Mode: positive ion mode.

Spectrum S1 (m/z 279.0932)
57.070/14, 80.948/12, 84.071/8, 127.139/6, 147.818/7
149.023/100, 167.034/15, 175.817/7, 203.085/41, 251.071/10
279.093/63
Tentative composition C18H16OP+. This spectrum alone may not be enough to confirm it. Some main peaks are unassigned, so the spectrum may be mixed. The spectrum may be mixed. Observed at 1796 s. Energy setting: 21.

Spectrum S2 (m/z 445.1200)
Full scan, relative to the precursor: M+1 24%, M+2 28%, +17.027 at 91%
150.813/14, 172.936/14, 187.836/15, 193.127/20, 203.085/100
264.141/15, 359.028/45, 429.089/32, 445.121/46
Reads as siloxane background ion. A better scan would help confirm this. Observed at 1799 s. Energy setting: 21.

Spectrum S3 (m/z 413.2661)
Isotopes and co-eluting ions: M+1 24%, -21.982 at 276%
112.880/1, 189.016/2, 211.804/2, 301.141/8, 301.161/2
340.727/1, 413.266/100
[M+Na]+ of C24H38O4; a weak lead is Dioctyl Phthalate, CCCCCCCCOC(=O)c1ccccc1C(=O)OCCCCCCCC or something close to it. Observed at 1799 s. Energy setting: 21.
Possible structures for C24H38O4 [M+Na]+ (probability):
Dioctyl Phthalate, CCCCCCCCOC(=O)c1ccccc1C(=O)OCCCCCCCC 0.53
Diisooctyl phthalate, CC(C)CCCCCOC(=O)c1ccccc1C(=O)OCCCCCC(C)C 0.09
something else 0.38
Peak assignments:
189.016 C8H6NaO4+
301.141 C16H22NaO4+
413.266 C24H38NaO4+ precursor

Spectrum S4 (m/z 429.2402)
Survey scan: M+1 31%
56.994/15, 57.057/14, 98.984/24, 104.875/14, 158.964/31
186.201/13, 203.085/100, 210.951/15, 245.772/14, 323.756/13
Reads as siloxane background ion. A better scan would help confirm this. Observed at 1795 s. Energy setting: 21.

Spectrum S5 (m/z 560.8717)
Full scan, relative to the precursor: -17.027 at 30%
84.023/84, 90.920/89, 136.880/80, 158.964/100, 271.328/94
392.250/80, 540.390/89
Tentative composition C20H11BrKO8S2+. A better scan would help confirm this. Some main peaks are unassigned, so the spectrum may be mixed. Observed at 1795 s. Energy setting: 21.

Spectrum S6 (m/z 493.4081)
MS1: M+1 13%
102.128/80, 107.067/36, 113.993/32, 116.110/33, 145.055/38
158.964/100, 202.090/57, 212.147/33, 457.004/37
Tentative composition C30H54NO4+. The selected precursor is its M+1 isotope peak. Observed at 1798 s. Energy setting: 21.

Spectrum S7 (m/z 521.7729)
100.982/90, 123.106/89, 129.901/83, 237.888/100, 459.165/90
Reads as inorganic or metal-containing ion. Observed at 1798 s. Energy setting: 21.

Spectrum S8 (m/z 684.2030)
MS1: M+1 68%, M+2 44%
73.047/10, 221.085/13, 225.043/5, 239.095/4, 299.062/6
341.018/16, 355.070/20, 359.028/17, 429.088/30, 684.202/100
Reads as siloxane background ion. Observed at 1799 s. Energy setting: 21.

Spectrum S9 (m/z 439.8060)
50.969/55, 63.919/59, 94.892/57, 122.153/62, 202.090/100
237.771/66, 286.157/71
Reads as inorganic or metal-containing ion. A better scan would help confirm this. Observed at 1798 s. Energy setting: 21.

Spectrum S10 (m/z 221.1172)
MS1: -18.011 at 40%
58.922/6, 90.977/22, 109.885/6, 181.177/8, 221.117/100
Tentative composition C13H17O3+. A better scan would help confirm this. Observed at 1793 s. Energy setting: 21.

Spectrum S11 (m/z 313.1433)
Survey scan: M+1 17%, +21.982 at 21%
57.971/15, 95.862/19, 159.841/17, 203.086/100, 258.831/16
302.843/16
Tentative composition C19H21O4+. Observed at 1793 s. Energy setting: 21.
Peak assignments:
203.086 C16H11+

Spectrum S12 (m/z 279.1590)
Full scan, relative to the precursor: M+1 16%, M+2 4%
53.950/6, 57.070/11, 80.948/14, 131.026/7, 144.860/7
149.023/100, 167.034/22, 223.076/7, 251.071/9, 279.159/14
Tentatively MEHP, CCCCC(CC)COC(=O)c1ccccc1C(=O)O (C16H22O4, [M+H]+). Observed at 1797 s. Energy setting: 21.
Possible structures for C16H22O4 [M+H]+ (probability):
MEHP, CCCCC(CC)COC(=O)c1ccccc1C(=O)O 0.64
Octyl hydrogen phthalate, CCCCCCCCOC(=O)c1ccccc1C(=O)O 0.04
something else 0.32
Peak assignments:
57.070 C4H9+
149.023 C8H5O3+
167.034 C8H7O4+
279.159 C16H23O4+ precursor

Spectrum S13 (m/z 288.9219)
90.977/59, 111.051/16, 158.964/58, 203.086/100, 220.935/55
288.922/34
Reads as inorganic or metal-containing ion. Observed at 1794 s. Energy setting: 21.

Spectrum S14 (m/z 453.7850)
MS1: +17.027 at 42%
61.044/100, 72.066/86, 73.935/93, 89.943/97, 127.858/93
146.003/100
Reads as inorganic or metal-containing ion. A better scan would help confirm this. Observed at 1798 s. Energy setting: 21.

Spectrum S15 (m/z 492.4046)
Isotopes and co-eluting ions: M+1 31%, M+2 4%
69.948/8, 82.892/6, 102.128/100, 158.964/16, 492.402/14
[M+H]+ of C30H53NO4; a weak lead is CCCCCCNC(=O)CCC(C)C1CCC2C3C(O)CC4CC(O)CCC4(C)C3CC(O)C12C or something close to it. A better scan would help confirm this. Observed at 1798 s. Energy setting: 21.
Possible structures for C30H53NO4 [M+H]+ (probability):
CCCCCCNC(=O)CCC(C)C1CCC2C3C(O)CC4CC(O)CCC4(C)C3CC(O)C12C 0.36
CCCCCCNC(=O)CCC(C)C1CCC2C3C(O)C(O)C4CC(O)CCC4(C)C3CCC12C (in silico) 0.05
something else 0.59
Peak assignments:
102.128 C6H16N+
492.402 C30H54NO4+ precursor

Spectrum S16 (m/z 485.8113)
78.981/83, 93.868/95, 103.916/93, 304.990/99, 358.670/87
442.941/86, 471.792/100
Reads as inorganic or metal-containing ion. Observed at 1793 s. Energy setting: 21.

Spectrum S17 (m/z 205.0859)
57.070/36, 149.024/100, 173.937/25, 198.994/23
Composition C12H13O3+; not identified further. Observed at 1795 s. Energy setting: 21.
Possible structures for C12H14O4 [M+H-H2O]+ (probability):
Diethyl phthalate, CCOC(=O)c1ccccc1C(=O)OCC 0.30
Monobutyl phthalate, CCCCOC(=O)c1ccccc1C(=O)O 0.06
something else 0.64
Peak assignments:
57.070 C4H9+
149.024 C8H5O3+

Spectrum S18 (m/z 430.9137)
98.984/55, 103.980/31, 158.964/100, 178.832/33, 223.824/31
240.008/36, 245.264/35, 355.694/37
Reads as inorganic or metal-containing ion. The spectrum may be mixed. Observed at 1797 s. Energy setting: 21.

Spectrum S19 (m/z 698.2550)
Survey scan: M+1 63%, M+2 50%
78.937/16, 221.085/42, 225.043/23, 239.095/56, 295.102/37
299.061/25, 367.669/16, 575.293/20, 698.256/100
Reads as siloxane background ion. Observed at 1795 s. Energy setting: 21.

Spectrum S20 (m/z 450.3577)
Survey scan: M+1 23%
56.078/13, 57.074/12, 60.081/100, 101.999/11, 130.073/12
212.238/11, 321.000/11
Tentative composition C27H48NO4+. Observed at 1800 s. Energy setting: 21.
Peak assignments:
60.081 C3H10N+

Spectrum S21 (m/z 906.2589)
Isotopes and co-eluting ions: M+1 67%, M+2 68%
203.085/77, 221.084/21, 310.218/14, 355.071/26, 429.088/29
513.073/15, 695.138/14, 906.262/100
Reads as siloxane background ion. Observed at 1797 s. Energy setting: 21.

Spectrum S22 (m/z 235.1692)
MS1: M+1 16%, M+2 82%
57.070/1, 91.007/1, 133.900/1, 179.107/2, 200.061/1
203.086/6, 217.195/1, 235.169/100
Tentative composition C15H23O2+. Observed at 1800 s. Energy setting: 21.

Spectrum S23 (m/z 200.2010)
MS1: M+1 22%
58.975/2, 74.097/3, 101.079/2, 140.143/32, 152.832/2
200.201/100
C12H26NO+; most likely C12H25NO as [M+H]+. No structure assigned. Observed at 1795 s. Energy setting: 21.
Peak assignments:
74.097 C4H12N+
140.143 C9H18N+
200.201 C12H26NO+ precursor

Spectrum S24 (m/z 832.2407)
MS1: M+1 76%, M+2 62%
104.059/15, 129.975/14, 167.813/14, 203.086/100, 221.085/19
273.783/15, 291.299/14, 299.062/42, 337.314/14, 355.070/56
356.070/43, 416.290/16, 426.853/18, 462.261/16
Reads as siloxane background ion. A better scan would help confirm this. Observed at 1794 s. Energy setting: 21.

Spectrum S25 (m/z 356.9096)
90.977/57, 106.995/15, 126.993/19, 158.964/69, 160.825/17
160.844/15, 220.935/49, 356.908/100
Reads as inorganic or metal-containing ion. Observed at 1793 s. Energy setting: 21.

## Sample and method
Species: Homo sapiens; human cytomegalovirus
Mass spectrometer: Thermo Orbitrap Exploris 240
Preparation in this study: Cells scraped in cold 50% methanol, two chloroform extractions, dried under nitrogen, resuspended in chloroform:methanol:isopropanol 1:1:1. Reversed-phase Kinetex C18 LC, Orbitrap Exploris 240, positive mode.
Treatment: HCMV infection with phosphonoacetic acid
Material: cultured primary fibroblast cells
Strain: primary human foreskin fibroblasts (HFF)
Method: positive mode, reversed phase C18
Time: 72 hours post infection
Dose: 100 ug/mL
Study: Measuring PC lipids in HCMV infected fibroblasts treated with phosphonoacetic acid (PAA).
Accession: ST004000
